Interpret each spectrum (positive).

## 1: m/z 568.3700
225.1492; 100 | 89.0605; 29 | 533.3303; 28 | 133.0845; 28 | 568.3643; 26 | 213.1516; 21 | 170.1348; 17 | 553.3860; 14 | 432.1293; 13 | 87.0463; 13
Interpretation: Mass differences fit H2O + NH3 to 533.3303. Small ions: 89.0605 C4H9O2+. No formula scored well. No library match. It comes off at 4.6 min.

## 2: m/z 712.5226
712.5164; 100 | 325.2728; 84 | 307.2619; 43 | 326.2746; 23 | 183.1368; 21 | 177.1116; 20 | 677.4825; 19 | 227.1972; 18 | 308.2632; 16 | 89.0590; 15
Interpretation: Tentative composition C36H74NO12+. Estimated probability 0.74. It comes off at 6.8 min.
Structure candidates for C36H70O12 [M+NH4]+, most likely first: CCCCCCC(O)CC=CCCCCCCCC(=O)OCCOCCOCCOCCOCCOCCOCCOCCOCCO (in silico), p=0.16; something else, p=0.84
Annotated peaks: 89.0590: C4H9O2+; 183.1368: C11H19O2+; 307.2619: C20H35O2+; 325.2728: C20H37O3+; 677.4825: C36H69O11+ loss of H2O + NH3; 712.5164: precursor

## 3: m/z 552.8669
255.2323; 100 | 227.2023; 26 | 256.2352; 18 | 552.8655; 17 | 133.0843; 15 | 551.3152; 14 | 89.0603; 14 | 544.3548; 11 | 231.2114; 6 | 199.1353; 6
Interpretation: Small ions: 89.0603 C4H9O2+. No formula scored well. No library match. It comes off at 6.8 min.

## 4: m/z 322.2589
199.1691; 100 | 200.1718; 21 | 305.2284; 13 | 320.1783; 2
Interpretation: Likely formula C16H32O5 ([M+NH4]+, ion C16H36NO5+). Much of the strong signal is not assigned to this ion. It comes off at 5.6 min.

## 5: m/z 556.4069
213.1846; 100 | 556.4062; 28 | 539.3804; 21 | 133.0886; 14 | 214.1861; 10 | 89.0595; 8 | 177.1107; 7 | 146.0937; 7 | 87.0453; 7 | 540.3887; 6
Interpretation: Likely formula C27H54O10 ([M+NH4]+, ion C27H58NO10+). This scan alone may not settle the call. Estimated probability 0.88. It comes off at 6.0 min.
Structure candidates for C27H54O10 [M+NH4]+, most likely first: CCCCCCCCCCC(=O)OCCOCCOCCOCCOCCOCCOCCOCCO (in silico), p=0.15; something else, p=0.85
Annotated peaks: 89.0595: C4H9O2+; 213.1846: C13H25O2+; 539.3804: C27H55O10+ loss of NH3; 556.4062: precursor

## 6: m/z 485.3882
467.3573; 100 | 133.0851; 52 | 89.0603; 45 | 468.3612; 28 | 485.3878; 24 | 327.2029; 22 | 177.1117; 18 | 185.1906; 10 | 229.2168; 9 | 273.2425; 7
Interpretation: Tentative composition C24H54NO8+. What was isolated is the M+1 isotope of that ion. Estimated probability 0.71. It comes off at 6.0 min.

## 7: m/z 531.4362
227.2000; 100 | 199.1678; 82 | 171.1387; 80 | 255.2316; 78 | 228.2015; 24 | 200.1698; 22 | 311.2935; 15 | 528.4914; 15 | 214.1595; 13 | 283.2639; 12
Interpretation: Small ions: 171.1387 C10H19O2+. Tentative formulas, best first: C29H59N2O6+ (58% of fragment height). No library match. It comes off at 8.9 min.

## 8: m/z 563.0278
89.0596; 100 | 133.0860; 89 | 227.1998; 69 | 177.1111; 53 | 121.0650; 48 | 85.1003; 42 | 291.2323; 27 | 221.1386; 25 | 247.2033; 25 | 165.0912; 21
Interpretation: Small ions: 121.0650 C8H9O+, 89.0596 C4H9O2+, 85.1003 C6H13+. No formula scored well. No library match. It comes off at 6.2 min.

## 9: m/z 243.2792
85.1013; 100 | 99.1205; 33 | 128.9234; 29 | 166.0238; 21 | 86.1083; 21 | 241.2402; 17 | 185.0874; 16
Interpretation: Small ions: 85.1013 C6H13+. No formula scored well. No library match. It comes off at 7.0 min.

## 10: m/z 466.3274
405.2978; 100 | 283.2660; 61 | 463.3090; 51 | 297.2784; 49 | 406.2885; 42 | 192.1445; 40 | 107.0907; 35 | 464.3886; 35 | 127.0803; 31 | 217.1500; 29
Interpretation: No formula scored well. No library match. It comes off at 7.8 min.

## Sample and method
Species: Homo sapiens
MS platform: maXis impact HD
Preparation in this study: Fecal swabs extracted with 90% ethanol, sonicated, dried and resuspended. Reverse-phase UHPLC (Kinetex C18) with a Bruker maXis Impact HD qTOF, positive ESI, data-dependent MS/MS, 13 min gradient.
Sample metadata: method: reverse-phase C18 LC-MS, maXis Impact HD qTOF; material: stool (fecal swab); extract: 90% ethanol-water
Dataset: American Gut Phase 1 - Metabolomics
